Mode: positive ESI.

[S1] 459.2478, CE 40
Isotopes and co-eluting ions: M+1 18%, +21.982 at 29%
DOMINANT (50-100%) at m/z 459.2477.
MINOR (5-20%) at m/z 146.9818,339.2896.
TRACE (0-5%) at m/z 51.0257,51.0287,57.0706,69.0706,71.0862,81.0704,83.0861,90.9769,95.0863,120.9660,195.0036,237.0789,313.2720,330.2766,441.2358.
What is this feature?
Main product ions: 339.2896 C19H40NaO3+, 146.9818 C2H5NaO4P+, 95.0863 C7H11+. Probably LPA 18:1, C21H41O7P, as [M+Na]+. (p = 0.79). It comes off at 611 s.

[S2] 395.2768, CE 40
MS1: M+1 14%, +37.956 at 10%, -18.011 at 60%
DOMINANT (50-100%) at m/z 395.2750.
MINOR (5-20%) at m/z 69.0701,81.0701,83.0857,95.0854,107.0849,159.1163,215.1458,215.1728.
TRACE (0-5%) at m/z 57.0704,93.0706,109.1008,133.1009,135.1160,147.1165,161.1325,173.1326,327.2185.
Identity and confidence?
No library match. No confident formula. Fragments with one fitting formula: 161.1325 C12H17+, 147.1165 C11H15+, 133.1009 C10H13+, 95.0854 C7H11+, 83.0857 C6H11+, 81.0701 C6H9+, 69.0701 C5H9+, 57.0704 C4H9+. It comes off at 611 s.

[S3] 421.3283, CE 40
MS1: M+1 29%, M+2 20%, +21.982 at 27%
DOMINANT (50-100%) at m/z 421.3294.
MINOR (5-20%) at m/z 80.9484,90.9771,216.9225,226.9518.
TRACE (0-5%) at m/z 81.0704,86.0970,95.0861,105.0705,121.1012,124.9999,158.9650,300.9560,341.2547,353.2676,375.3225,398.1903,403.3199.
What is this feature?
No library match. No confident formula. Neutral losses: H2O to 403.3199, C5H8 to 353.2676. Fragments with one fitting formula: 121.1012 C9H13+, 105.0705 C8H9+, 95.0861 C7H11+, 86.0970 C5H12N+, 81.0704 C6H9+. Often a marker: 86.0970 (leucine or isoleucine immonium); isomers are possible. It comes off at 615 s.

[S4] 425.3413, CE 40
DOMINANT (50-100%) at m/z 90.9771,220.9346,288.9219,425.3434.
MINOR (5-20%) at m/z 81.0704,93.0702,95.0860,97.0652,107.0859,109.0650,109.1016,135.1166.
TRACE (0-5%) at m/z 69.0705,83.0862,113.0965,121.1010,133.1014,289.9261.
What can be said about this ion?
Ion formula probably C29H45O2+. A better scan would help confirm this. Much of the strong signal is not assigned to this ion. The spectrum may be mixed. It comes off at 614 s.

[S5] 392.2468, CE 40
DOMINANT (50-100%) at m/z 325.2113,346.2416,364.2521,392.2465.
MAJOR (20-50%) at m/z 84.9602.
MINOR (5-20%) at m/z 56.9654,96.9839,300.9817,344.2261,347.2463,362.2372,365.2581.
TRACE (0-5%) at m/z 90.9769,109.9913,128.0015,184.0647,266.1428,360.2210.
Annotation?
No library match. No confident formula. Neutral losses: CO to 364.2521, CH2O2 to 346.2416. The spectrum may be mixed. It comes off at 610 s.

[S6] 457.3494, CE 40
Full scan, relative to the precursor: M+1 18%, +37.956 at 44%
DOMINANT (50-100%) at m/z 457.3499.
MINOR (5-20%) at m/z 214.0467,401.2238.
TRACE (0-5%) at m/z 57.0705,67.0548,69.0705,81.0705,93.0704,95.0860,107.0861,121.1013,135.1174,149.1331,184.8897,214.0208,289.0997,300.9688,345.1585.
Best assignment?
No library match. No confident formula. Fragments with one fitting formula: 135.1174 C10H15+, 121.1013 C9H13+, 107.0861 C8H11+, 95.0860 C7H11+, 93.0704 C7H9+, 81.0705 C6H9+, 69.0705 C5H9+, 57.0705 C4H9+. It comes off at 611 s.

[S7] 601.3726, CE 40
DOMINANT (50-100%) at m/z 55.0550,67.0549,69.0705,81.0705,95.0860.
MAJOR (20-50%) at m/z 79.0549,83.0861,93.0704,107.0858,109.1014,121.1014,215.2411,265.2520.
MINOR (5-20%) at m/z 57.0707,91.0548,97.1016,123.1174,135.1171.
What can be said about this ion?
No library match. No confident formula. Fragments with one fitting formula: 109.1014 C8H13+, 95.0860 C7H11+, 93.0704 C7H9+, 83.0861 C6H11+, 81.0705 C6H9+, 69.0705 C5H9+, 67.0549 C5H7+, 55.0550 C4H7+. The spectrum may be mixed. It comes off at 613 s.

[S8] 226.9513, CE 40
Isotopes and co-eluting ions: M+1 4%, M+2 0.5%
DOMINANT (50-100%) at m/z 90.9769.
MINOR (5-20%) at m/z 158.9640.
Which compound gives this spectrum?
Probably not a sample metabolite as such: salt cluster ion, C3HO4F3Na3+. (p = 0.97). It comes off at 615 s.

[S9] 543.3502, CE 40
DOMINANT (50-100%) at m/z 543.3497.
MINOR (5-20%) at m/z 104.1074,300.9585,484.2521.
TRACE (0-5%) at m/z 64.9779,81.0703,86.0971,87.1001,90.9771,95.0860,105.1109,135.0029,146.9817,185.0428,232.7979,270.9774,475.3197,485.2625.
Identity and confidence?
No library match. No confident formula. Fragments with one fitting formula: 104.1074 C5H14NO+, 95.0860 C7H11+, 86.0971 C5H12N+, 81.0703 C6H9+. Often a marker: 104.1074 (choline), 86.0971 (leucine or isoleucine immonium); isomers are possible. The spectrum may be mixed. It comes off at 612 s.

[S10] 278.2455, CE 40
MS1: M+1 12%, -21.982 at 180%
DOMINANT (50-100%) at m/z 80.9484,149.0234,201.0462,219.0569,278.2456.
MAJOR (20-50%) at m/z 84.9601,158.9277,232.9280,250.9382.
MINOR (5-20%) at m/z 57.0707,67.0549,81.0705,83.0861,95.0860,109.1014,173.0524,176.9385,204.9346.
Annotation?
Composition C16H33NNaO+; not identified further. Another ion of the same compound would help confirm this. Much of the strong signal is not assigned to this ion. It comes off at 613 s.

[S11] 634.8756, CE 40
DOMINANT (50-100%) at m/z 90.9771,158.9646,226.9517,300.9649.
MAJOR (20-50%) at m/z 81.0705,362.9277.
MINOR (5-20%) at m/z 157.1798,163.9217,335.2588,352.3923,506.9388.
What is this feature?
Reads as inorganic or metal-containing ion. (p = 0.80) The spectrum may be mixed. It comes off at 611 s.

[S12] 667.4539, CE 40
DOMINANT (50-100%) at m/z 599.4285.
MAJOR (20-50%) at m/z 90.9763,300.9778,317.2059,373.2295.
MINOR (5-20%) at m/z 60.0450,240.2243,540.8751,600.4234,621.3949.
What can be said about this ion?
Ion formula probably C39H64NaO7+. Another ion of the same compound would help confirm this. The spectrum may be mixed. It comes off at 614 s.

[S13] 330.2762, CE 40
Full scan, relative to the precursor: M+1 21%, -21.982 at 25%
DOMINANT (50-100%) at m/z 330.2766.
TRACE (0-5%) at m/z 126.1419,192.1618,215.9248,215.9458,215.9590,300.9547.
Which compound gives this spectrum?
Composition C20H37NNaO+; not identified further. Another ion of the same compound would help confirm this. It comes off at 615 s.

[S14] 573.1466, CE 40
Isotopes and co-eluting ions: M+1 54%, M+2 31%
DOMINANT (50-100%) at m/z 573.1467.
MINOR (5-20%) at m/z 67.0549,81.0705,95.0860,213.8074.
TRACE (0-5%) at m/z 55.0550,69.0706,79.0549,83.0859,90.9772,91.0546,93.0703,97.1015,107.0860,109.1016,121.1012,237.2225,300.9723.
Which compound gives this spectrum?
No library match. No confident formula. Fragments with one fitting formula: 109.1016 C8H13+, 95.0860 C7H11+, 93.0703 C7H9+, 81.0705 C6H9+, 79.0549 C6H7+, 69.0706 C5H9+, 67.0549 C5H7+, 55.0550 C4H7+. It comes off at 614 s.

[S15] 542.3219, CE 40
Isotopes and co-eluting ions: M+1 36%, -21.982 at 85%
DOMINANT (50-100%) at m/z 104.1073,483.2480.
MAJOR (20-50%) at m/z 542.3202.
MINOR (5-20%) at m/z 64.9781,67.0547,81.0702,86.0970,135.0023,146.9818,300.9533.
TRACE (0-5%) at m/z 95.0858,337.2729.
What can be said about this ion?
Ion C26H50NNaO7P+, likely [M+Na]+ of C26H50NO7P; structure open. Class: Glycerophospholipids. (p = 0.96). It comes off at 615 s.

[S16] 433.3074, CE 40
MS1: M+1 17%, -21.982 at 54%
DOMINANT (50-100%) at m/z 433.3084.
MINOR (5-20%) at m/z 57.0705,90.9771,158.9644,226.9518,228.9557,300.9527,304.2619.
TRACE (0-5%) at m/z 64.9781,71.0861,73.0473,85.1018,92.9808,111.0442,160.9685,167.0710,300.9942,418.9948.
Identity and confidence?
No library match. No confident formula. Fragments with one fitting formula: 85.1018 C6H13+, 71.0861 C5H11+, 57.0705 C4H9+. It comes off at 614 s.

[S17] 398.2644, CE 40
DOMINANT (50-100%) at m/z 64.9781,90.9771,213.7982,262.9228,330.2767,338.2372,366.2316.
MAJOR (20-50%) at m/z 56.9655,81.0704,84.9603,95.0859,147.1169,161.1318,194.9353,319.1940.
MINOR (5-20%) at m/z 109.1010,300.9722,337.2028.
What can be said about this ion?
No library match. No confident formula. Fragments with one fitting formula: 147.1169 C11H15+, 109.1010 C8H13+, 95.0859 C7H11+, 81.0704 C6H9+. The spectrum may be mixed. It comes off at 612 s.

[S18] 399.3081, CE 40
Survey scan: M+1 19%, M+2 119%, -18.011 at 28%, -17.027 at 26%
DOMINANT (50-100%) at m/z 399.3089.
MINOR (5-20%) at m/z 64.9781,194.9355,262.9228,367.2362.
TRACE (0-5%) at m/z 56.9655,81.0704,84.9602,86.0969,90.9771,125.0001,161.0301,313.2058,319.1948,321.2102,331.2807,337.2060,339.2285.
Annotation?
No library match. No confident formula. Fragments with one fitting formula: 86.0969 C5H12N+, 81.0704 C6H9+. It comes off at 611 s.

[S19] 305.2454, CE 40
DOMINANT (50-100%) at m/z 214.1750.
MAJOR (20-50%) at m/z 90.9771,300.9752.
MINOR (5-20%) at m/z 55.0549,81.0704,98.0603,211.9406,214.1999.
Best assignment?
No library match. No confident formula. Fragments with one fitting formula: 98.0603 C5H8NO+, 81.0704 C6H9+, 55.0549 C4H7+. The spectrum may be mixed. It comes off at 612 s.

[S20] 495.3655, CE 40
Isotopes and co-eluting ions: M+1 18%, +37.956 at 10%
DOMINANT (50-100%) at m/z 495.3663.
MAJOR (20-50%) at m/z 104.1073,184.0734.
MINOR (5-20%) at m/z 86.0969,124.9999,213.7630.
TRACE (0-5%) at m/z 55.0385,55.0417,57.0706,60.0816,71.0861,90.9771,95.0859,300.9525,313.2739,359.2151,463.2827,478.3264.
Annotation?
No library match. No confident formula. Fragments with one fitting formula: 104.1073 C5H14NO+, 95.0859 C7H11+, 86.0969 C5H12N+, 71.0861 C5H11+, 60.0816 C3H10N+, 57.0706 C4H9+. Often a marker: 104.1073 (choline); isomers are possible. It comes off at 614 s.

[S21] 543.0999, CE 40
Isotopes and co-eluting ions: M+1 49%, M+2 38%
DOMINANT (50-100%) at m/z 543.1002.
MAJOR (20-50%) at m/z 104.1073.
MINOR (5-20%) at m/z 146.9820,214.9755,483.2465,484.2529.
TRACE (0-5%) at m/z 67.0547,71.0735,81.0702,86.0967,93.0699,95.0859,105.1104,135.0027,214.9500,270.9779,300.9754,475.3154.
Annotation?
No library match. No confident formula. Fragments with one fitting formula: 104.1073 C5H14NO+, 95.0859 C7H11+, 93.0699 C7H9+, 86.0967 C5H12N+, 81.0702 C6H9+, 67.0547 C5H7+. Often a marker: 104.1073 (choline), 86.0967 (leucine or isoleucine immonium); isomers are possible. It comes off at 610 s.

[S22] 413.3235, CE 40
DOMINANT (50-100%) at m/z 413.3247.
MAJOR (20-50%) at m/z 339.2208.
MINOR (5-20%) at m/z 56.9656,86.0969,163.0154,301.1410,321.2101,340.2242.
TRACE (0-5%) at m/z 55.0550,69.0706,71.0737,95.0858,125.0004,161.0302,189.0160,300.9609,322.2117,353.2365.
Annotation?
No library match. No confident formula. Fragments with one fitting formula: 95.0858 C7H11+, 86.0969 C5H12N+, 69.0706 C5H9+, 55.0550 C4H7+. The spectrum may be mixed. It comes off at 614 s.

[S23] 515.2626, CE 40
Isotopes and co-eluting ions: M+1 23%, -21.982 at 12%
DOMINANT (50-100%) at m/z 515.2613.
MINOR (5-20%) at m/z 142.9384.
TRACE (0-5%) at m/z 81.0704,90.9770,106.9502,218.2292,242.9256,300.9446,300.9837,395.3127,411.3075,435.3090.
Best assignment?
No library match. No confident formula. Neutral losses: SO3 to 435.3090. Fragments with one fitting formula: 81.0704 C6H9+. It comes off at 612 s.

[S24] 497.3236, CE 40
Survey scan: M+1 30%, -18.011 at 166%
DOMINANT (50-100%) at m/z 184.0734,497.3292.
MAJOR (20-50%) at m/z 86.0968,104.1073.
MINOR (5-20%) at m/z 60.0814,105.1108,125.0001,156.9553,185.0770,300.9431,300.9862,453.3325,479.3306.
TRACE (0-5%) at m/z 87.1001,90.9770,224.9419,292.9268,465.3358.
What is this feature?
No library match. No confident formula. Fragments with one fitting formula: 104.1073 C5H14NO+, 86.0968 C5H12N+, 60.0814 C3H10N+. Often a marker: 104.1073 (choline); isomers are possible. It comes off at 612 s.

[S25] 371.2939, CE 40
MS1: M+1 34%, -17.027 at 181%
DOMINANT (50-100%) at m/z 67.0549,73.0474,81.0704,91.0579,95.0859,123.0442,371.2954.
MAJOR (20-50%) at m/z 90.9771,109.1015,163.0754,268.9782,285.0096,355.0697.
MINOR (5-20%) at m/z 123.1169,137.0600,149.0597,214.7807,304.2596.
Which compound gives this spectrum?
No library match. No confident formula. Fragments with one fitting formula: 123.1169 C9H15+, 109.1015 C8H13+, 95.0859 C7H11+, 81.0704 C6H9+, 67.0549 C5H7+. It comes off at 610 s.

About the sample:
Sample origin: Triticum aestivum
Instrument: Thermo Q Exactive HF-X Orbitrap
This injection: strain: Zhengmai 7698; method: positive polarity, C18; extract: 80% methanol; material: grain; sample source: wheat grains; cultivar: ZM7698
Dataset: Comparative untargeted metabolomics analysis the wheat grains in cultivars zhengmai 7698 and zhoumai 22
